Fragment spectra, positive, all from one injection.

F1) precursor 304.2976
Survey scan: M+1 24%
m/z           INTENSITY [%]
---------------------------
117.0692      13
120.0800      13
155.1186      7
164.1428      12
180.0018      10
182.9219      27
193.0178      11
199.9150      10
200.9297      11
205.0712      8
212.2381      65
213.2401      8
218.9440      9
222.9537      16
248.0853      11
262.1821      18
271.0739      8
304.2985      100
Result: Tentative composition C21H38N+. This scan alone may not settle the call. tR 11.6 min. Collision energy 15.

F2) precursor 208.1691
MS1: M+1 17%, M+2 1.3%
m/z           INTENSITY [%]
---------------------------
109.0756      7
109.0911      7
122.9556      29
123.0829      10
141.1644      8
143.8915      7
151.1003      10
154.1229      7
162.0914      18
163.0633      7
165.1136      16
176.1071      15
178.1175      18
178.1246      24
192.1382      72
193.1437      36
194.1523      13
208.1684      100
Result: Tentative composition C13H22NO+. tR 11.7 min. Collision energy 15.

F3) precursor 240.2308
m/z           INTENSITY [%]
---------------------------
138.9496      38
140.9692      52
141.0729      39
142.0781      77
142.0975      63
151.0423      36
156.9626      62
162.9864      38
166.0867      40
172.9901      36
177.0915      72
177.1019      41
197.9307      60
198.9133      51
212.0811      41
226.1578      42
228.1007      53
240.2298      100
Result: No annotation. The spectrum may be mixed. tR 11.7 min. Collision energy 15.

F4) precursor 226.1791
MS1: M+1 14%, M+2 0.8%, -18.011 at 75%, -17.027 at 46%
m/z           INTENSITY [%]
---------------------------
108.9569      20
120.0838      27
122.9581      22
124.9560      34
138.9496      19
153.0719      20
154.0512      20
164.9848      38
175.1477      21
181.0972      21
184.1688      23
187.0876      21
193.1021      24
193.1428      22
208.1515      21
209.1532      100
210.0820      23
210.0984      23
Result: Tentative composition C13H24NO2+. Some main peaks are unassigned, so the spectrum may be mixed. tR 11.8 min. Collision energy 15.

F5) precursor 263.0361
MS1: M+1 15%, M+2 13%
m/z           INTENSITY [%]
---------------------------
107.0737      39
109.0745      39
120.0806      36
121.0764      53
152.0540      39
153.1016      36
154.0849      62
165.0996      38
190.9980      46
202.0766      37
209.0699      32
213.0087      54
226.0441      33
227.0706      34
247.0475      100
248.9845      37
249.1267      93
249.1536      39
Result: Unknown. tR 11.8 min. Collision energy 15.

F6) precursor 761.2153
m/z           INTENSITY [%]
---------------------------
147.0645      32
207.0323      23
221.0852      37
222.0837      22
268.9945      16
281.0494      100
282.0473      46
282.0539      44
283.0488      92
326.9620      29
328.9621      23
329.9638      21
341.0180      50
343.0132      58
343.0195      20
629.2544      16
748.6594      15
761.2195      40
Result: Reads as siloxane background ion. This scan alone may not settle the call. The spectrum may be mixed. tR 12.0 min. Collision energy 15.

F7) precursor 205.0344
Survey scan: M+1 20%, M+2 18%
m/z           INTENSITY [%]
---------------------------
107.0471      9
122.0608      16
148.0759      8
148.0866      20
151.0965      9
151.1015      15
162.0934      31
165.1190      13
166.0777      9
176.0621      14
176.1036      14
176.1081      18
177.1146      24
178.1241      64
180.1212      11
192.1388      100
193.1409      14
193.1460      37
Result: Unknown. tR 12.1 min. Collision energy 15.

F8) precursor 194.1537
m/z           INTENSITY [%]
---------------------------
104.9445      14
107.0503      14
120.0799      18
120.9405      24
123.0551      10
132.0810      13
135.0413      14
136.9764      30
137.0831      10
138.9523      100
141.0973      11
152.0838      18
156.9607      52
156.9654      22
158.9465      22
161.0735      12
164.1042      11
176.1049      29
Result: Small ions: 107.0503 C7H7O+. The spectrum may be mixed. tR 12.1 min. Collision energy 15.

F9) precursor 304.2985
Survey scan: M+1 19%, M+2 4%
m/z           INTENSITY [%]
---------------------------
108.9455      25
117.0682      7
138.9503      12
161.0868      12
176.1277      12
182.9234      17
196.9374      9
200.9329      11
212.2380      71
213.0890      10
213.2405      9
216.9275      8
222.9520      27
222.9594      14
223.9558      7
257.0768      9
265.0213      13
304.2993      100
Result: [M]+ of C21H38N; probably Benzododecinium, CCCCCCCCCCCC[N+](C)(C)Cc1ccccc1 or a near isomer. tR 12.2 min. Collision energy 15.

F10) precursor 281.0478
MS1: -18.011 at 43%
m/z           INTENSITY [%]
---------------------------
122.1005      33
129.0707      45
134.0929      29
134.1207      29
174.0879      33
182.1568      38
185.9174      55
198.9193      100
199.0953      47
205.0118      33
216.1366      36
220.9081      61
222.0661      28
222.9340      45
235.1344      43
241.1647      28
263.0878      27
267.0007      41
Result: Small ions: 129.0707 C10H9+. tR 12.2 min. Collision energy 15.

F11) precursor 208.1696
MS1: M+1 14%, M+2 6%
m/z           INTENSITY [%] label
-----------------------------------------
122.0582      5
122.9594      12
123.0798      6             C8H11O+ loss of C5H11N
140.9678      10
151.1022      8
160.0787      6
162.0927      6
163.1010      6
163.1496      5             C12H19+ loss of CH3NO
165.1144      8             C10H15NO+•
176.1093      24
178.1235      25            C11H16NO+ loss of C2H6
179.1252      20
192.1388      64            C12H18NO+ loss of CH4
193.1226      8
193.1464      56            C12H19NO+•
194.1479      6
208.1691      100           C13H22NO+ precursor
Result: Tentative composition C13H22NO+. This scan alone may not settle the call. tR 12.3 min. Collision energy 15.

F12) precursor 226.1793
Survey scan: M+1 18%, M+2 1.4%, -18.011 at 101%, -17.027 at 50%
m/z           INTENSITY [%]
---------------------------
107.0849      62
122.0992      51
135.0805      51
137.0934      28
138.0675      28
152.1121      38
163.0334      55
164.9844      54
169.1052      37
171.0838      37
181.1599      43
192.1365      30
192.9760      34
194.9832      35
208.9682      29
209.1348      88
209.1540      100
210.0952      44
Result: The ion is C13H24NO2+. Some main peaks are unassigned, so the spectrum may be mixed. tR 12.3 min. Collision energy 15.

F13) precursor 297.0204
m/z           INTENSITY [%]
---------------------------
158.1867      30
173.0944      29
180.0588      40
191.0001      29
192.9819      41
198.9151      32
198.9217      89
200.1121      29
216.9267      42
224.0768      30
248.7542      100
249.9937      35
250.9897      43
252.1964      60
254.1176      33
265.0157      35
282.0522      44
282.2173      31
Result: Not annotated. The spectrum may be mixed. tR 12.3 min. Collision energy 15.

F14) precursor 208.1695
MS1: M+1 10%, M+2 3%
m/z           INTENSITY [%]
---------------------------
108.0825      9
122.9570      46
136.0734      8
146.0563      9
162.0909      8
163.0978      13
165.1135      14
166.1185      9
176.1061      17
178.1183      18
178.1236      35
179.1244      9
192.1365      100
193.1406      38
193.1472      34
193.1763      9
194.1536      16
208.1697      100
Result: The ion is C13H22NO+. This scan alone may not settle the call. tR 12.5 min. Collision energy 15.

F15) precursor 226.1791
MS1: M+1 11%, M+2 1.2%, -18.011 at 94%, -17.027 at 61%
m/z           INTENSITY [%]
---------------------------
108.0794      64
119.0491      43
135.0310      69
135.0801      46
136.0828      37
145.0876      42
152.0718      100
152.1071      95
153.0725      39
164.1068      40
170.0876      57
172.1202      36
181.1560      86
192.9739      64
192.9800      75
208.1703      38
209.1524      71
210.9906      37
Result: Tentative composition C13H24NO2+. Some main peaks are unassigned, so the spectrum may be mixed. tR 12.6 min. Collision energy 15.

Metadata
MS platform: Waters SYNAPT G2-S
